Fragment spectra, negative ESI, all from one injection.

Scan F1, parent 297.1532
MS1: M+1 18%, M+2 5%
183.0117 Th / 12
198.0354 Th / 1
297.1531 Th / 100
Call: C16H25O3S-; most likely C16H26O3S as [M-H]-. No structure assigned. Likely class: Benzene and substituted derivatives. Confidence 0.99. It comes off at 10.1 min.
Peak assignments: 183.0117 C8H7O3S-; 198.0354 C9H10O3S-•; 297.1531 precursor
Possible structures for C16H26O3S [M-H]- (probability): 4-decan-3-ylbenzenesulfonic acid, CCCCCCCC(CC)c1ccc(S(=O)(=O)O)cc1 19%; 4-decan-2-ylbenzenesulfonic acid, CCCCCCCCC(C)c1ccc(S(=O)(=O)O)cc1 7%; 4-decylbenzenesulfonic acid, CCCCCCCCCCc1ccc(S(=O)(=O)O)cc1 5%; 4-decan-5-ylbenzenesulfonic acid, CCCCCC(CCCC)c1ccc(S(=O)(=O)O)cc1 4%; C10-LAS, CCCCCCC(CCC)c1ccc(S(=O)(=O)O)cc1 4%; something else 61%

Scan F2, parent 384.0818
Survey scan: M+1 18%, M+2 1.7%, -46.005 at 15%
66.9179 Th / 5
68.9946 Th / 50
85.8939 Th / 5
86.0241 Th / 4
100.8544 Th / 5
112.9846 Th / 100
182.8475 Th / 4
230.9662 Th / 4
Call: Reads as inorganic or metal-containing ion. Confidence 0.65. It comes off at 9.9 min.

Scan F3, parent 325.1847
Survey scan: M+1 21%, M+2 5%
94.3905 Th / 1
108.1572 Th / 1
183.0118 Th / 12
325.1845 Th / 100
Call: [M-H]- of C18H30O3S; a weak lead is Dodecylbenzenesulfonic acid, CCCCCCCCCCCCc1ccc(S(=O)(=O)O)cc1 or something close to it. Likely class: Benzene and substituted derivatives. This scan alone may not settle the call. Confidence 0.58. It comes off at 9.7 min.
Peak assignments: 183.0118 C8H7O3S-; 325.1845 precursor
Possible structures for C18H30O3S [M-H]- (probability): Dodecylbenzenesulfonic acid, CCCCCCCCCCCCc1ccc(S(=O)(=O)O)cc1 43%; 4-dodecan-3-ylbenzenesulfonic acid, CCCCCCCCCC(CC)c1ccc(S(=O)(=O)O)cc1 9%; 2-dodecylbenzenesulfonic acid, CCCCCCCCCCCCc1ccccc1S(=O)(=O)O 3%; 3-dodecylbenzenesulfonic acid, CCCCCCCCCCCCc1cccc(S(=O)(=O)O)c1 3%; something else 42%

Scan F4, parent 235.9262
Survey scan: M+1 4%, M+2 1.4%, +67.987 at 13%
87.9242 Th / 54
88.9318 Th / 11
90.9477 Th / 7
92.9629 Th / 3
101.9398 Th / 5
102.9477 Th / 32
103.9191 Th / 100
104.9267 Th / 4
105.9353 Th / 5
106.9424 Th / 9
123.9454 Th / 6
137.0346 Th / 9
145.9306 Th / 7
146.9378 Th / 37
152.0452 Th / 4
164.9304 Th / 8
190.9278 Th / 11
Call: Reads as inorganic or metal-containing ion. Confidence 0.80. It comes off at 9.7 min.

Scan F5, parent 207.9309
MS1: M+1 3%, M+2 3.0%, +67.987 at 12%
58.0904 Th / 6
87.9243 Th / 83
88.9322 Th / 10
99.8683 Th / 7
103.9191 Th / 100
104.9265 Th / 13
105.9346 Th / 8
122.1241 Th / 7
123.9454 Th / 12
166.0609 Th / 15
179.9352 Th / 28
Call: Reads as inorganic or metal-containing ion. Confidence 0.80. It comes off at 10.4 min.

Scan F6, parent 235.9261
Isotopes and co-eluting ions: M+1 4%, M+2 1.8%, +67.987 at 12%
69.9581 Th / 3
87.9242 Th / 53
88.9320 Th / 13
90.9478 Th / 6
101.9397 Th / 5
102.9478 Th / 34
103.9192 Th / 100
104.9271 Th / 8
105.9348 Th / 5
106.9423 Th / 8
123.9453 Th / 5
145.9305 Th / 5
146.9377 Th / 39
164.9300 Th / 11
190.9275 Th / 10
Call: Reads as inorganic or metal-containing ion. Confidence 0.80. It comes off at 10.4 min.

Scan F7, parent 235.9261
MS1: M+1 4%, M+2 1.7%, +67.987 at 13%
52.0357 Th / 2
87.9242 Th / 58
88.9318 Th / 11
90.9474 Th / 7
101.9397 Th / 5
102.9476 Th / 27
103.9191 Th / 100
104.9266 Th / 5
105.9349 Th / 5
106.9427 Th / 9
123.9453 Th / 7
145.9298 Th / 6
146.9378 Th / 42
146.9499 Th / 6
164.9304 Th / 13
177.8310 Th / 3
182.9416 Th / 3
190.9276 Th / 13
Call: Reads as inorganic or metal-containing ion. Confidence 0.80. It comes off at 10.0 min.

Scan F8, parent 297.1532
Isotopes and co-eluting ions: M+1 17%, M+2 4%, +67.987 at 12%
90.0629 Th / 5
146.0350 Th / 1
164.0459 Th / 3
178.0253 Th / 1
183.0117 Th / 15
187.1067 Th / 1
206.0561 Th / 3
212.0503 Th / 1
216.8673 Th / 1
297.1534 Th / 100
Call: C16H25O3S-; most likely C16H26O3S as [M-H]-. No structure assigned. Likely class: Benzene and substituted derivatives. This scan alone may not settle the call. Confidence 0.93. It comes off at 9.5 min.
Peak assignments: 183.0117 C8H7O3S-; 297.1534 precursor
Possible structures for C16H26O3S [M-H]- (probability): 4-decan-3-ylbenzenesulfonic acid, CCCCCCCC(CC)c1ccc(S(=O)(=O)O)cc1 17%; 4-decan-2-ylbenzenesulfonic acid, CCCCCCCCC(C)c1ccc(S(=O)(=O)O)cc1 6%; 4-decylbenzenesulfonic acid, CCCCCCCCCCc1ccc(S(=O)(=O)O)cc1 4%; 4-decan-5-ylbenzenesulfonic acid, CCCCCC(CCCC)c1ccc(S(=O)(=O)O)cc1 4%; C10-LAS, CCCCCCC(CCC)c1ccc(S(=O)(=O)O)cc1 3%; something else 66%

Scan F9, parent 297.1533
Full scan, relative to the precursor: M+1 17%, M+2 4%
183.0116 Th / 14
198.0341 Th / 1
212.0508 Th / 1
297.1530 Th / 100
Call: [M-H]- of C16H26O3S; a weak lead is C10-LAS, CCCCCCC(CCC)c1ccc(S(=O)(=O)O)cc1 or something close to it. Likely class: Benzene and substituted derivatives. Confidence 0.54. It comes off at 9.9 min.
Peak assignments: 183.0116 C8H7O3S-; 297.1530 precursor

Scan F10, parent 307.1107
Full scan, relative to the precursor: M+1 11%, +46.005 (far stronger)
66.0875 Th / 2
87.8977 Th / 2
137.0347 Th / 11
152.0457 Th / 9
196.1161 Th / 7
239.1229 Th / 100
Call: No annotation. It comes off at 9.5 min.

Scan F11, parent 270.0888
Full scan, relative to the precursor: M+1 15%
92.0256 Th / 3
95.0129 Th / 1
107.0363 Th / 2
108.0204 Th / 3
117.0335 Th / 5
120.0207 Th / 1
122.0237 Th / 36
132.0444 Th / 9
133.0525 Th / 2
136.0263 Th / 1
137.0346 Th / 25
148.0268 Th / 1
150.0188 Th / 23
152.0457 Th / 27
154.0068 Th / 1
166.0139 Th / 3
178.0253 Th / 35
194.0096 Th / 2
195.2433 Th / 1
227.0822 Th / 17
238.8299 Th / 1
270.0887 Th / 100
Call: [M-H]- of C14H13N3O3, probably N'-(4-nitrophenyl)-2-phenylacetohydrazide, O=C(Cc1ccccc1)NNc1ccc([N+](=O)[O-])cc1. Confidence 0.74. It comes off at 9.9 min.
Peak assignments: 92.0256 C4H2N3-; 108.0204 C4H2N3O-; 117.0335 C8H5O-; 122.0237 C6H4NO2-; 132.0444 C8H6NO-; 137.0346 C6H5N2O2-; 150.0188 C7H4NO3-; 152.0457 C6H6N3O2-; 178.0253 C7H4N3O3-; 227.0822 C13H11N2O2-; 270.0887 precursor
Possible structures for C14H13N3O3 [M-H]- (probability): N'-(4-nitrophenyl)-2-phenylacetohydrazide, O=C(Cc1ccccc1)NNc1ccc([N+](=O)[O-])cc1 74%; something else 26%

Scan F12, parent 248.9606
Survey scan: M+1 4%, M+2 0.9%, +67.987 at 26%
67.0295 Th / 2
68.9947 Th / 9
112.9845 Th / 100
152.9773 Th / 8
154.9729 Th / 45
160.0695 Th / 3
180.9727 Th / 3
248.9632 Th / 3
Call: Reads as inorganic or metal-containing ion. Confidence 0.80. It comes off at 10.0 min.

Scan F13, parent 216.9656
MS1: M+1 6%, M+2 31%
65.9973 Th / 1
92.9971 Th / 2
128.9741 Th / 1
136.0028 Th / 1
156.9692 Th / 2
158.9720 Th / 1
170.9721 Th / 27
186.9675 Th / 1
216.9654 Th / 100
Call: C6H2ClN2O5-; most likely C6H3ClN2O5 as [M-H]-. No structure assigned. It comes off at 10.3 min.

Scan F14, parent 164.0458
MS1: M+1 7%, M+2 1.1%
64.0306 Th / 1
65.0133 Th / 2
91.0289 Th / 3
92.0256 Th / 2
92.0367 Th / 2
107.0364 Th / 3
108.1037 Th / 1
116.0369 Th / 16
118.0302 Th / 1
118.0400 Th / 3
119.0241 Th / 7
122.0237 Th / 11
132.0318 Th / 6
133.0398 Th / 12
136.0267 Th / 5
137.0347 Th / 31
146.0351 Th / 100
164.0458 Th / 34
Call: Best ion formula, uncertain: C7H6N3O2-. Likely class: Benzene and substituted derivatives. Confidence 0.83. It comes off at 10.1 min.
Peak assignments: 122.0237 C6H4NO2-; 137.0347 C6H5N2O2-; 146.0351 C7H4N3O-; 164.0458 precursor

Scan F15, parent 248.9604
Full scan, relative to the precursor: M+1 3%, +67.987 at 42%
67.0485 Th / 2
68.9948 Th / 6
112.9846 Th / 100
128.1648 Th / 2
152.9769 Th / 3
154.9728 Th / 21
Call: Reads as inorganic or metal-containing ion. Confidence 0.80. It comes off at 9.5 min.

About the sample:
Organism: Homo sapiens
Acquired on: Thermo Q Exactive HF hybrid Orbitrap
Sample metadata: clinical group: peanut allergy; method: reversed phase C18, negative mode, targeted PRM, derivatized SCFA; time: mid-childhood; material: stool; treatment: peanut allergy_mid-childhood; chromatography: Reversed phase; Acquity BEH C18 (150 x 2mm, 1.7um)
Data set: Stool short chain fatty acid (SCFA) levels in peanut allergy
